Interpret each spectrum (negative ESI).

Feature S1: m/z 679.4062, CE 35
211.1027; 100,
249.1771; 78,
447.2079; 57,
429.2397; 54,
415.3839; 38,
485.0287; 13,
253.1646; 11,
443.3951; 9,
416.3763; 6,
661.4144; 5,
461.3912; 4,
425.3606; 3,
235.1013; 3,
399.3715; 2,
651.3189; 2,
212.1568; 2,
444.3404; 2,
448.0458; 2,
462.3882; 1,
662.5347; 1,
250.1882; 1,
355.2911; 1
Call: Ion formula probably C37H59O11-. Another ion of the same compound would help confirm this. Some main peaks are unassigned, so the spectrum may be mixed. Retention 95.2 min.

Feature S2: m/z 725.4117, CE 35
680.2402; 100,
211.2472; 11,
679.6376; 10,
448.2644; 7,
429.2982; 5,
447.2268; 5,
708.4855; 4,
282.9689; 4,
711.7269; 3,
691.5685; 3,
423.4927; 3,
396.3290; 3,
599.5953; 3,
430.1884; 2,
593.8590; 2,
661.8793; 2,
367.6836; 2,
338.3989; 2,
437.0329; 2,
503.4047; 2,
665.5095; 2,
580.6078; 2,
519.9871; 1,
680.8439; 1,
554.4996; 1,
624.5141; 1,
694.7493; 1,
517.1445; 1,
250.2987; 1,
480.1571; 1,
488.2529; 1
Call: Ion formula probably C38H61O13-. A better scan would help confirm this. Some main peaks are unassigned, so the spectrum may be mixed. Retention 95.1 min.

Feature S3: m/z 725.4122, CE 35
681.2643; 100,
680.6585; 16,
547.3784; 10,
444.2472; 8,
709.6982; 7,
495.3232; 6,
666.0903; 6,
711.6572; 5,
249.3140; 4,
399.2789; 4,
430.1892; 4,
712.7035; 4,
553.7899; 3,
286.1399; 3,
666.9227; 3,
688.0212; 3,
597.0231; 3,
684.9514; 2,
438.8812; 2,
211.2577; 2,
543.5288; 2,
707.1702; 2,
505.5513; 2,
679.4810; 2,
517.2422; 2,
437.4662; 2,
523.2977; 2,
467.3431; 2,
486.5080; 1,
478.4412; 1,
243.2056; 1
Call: Ion formula probably C38H61O13-. A better scan would help confirm this. Some main peaks are unassigned, so the spectrum may be mixed. Retention 95.2 min.

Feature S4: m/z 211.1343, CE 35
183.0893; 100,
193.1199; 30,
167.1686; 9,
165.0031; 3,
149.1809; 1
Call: Ion formula C12H19O3-; adduct and structure open. A better scan would help confirm this. Some main peaks are unassigned, so the spectrum may be mixed. Retention 94.9 min.

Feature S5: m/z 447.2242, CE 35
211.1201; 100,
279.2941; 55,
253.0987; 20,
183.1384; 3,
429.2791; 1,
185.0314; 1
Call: Ion formula C21H35O10-; adduct and structure open. A better scan would help confirm this. Retention 95.2 min.

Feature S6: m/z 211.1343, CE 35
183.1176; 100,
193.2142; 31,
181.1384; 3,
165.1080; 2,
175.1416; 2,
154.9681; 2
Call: Ion formula probably C12H19O3-. A better scan would help confirm this. Some main peaks are unassigned, so the spectrum may be mixed. Retention 95.1 min.

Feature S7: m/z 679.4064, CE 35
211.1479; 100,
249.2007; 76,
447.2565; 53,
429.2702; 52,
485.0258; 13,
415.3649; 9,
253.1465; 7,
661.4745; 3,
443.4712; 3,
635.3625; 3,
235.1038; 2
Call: Ion formula probably C37H59O11-. Another ion of the same compound would help confirm this. Retention 94.8 min.

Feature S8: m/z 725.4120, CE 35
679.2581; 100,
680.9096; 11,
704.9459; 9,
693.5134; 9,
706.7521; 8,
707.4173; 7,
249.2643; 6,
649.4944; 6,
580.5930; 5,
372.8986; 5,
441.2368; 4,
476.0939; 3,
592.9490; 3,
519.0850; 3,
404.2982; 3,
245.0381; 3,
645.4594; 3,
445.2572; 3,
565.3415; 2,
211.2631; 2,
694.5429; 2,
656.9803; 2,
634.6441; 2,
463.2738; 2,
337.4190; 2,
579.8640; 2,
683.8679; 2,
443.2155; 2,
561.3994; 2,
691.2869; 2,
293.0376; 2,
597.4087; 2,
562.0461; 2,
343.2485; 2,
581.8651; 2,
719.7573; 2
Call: Ion formula probably C38H61O13-. A better scan would help confirm this. Some main peaks are unassigned, so the spectrum may be mixed. Retention 94.9 min.

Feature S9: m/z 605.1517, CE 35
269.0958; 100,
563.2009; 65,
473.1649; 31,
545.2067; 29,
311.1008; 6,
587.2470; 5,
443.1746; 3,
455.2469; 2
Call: Ion formula C28H29O15-; adduct and structure open. A better scan would help confirm this. Some main peaks are unassigned, so the spectrum may be mixed. Retention 94.8 min.

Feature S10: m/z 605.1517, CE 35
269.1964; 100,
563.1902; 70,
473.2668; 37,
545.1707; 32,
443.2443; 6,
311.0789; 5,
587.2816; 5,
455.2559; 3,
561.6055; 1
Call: Ion formula C28H29O15-; adduct and structure open. A better scan would help confirm this. Some main peaks are unassigned, so the spectrum may be mixed. Retention 94.9 min.

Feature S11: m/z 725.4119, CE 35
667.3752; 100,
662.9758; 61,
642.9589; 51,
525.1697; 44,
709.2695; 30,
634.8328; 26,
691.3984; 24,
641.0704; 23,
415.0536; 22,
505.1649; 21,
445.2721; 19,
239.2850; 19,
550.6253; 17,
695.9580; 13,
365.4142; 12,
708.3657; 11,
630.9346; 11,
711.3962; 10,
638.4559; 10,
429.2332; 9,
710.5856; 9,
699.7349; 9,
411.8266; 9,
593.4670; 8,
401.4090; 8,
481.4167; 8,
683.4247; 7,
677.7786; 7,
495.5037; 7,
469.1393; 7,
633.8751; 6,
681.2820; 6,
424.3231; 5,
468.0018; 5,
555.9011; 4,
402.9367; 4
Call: Ion formula probably C38H61O13-. Some main peaks are unassigned, so the spectrum may be mixed. Retention 94.8 min.

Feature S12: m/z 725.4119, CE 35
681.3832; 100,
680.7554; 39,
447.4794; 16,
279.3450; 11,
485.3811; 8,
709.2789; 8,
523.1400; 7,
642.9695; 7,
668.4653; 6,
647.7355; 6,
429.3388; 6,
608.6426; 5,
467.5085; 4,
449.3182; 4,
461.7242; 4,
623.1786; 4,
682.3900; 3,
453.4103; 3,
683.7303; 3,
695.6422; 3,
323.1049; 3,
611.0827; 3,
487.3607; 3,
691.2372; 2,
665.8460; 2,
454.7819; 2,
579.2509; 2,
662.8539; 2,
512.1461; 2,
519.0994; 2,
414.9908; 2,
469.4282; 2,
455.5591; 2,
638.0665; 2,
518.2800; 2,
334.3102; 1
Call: Ion formula probably C38H61O13-. A better scan would help confirm this. Confidence 0.81. Retention 95.2 min.
Peak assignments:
  429.3388 C28H45O3-
  485.3811 C35H49O-
  681.3832 C36H57O12- (loss of C2H4O)

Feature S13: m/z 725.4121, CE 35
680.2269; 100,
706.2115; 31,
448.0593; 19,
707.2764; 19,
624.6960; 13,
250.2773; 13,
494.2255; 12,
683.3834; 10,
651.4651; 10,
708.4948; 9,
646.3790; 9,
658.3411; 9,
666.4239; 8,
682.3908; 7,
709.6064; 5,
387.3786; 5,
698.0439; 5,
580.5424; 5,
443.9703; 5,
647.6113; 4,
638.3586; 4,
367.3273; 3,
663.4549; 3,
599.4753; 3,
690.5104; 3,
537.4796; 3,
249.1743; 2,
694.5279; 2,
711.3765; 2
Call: Ion formula probably C38H61O13-. A better scan would help confirm this. Some main peaks are unassigned, so the spectrum may be mixed. Retention 95.0 min.

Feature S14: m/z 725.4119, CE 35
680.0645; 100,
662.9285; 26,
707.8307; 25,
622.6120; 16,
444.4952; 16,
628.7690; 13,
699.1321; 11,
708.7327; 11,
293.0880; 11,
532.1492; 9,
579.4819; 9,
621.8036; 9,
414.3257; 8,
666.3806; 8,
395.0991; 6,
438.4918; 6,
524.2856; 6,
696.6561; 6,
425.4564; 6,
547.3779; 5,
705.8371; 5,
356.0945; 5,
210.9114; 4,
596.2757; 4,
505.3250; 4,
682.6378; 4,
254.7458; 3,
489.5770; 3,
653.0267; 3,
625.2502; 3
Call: Ion formula probably C38H61O13-. A better scan would help confirm this. Some main peaks are unassigned, so the spectrum may be mixed. Retention 95.0 min.

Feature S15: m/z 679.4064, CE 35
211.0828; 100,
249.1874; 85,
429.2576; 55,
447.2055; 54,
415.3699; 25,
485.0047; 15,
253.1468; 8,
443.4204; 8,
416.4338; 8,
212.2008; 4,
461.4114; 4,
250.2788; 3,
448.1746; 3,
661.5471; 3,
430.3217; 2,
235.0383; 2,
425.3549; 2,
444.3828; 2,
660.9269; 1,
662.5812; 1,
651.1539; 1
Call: Ion formula probably C37H59O11-. Another ion of the same compound would help confirm this. Retention 94.9 min.

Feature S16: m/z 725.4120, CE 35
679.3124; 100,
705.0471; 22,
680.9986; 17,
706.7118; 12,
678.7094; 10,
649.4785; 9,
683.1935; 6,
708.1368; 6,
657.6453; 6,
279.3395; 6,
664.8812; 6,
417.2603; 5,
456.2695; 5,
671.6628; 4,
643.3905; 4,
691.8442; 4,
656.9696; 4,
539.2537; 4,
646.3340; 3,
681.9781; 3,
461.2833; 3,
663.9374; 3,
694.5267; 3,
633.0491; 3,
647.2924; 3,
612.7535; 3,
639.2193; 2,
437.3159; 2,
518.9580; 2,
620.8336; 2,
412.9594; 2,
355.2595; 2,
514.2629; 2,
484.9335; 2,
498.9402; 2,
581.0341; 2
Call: Ion formula probably C38H61O13-. A better scan would help confirm this. Some main peaks are unassigned, so the spectrum may be mixed. Retention 94.9 min.

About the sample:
Listed for the study as a whole: Petroselinum crispum, blank sample
Instrument: LTQ-FT (Thermo Fisher Scientific)
Run details: organism: Petroselinum crispum; tissue: shoot; cultivar: Paramount; treatment: greenhouse grown, 15N labeled
Project: LC-MS analysis of parsley
Repository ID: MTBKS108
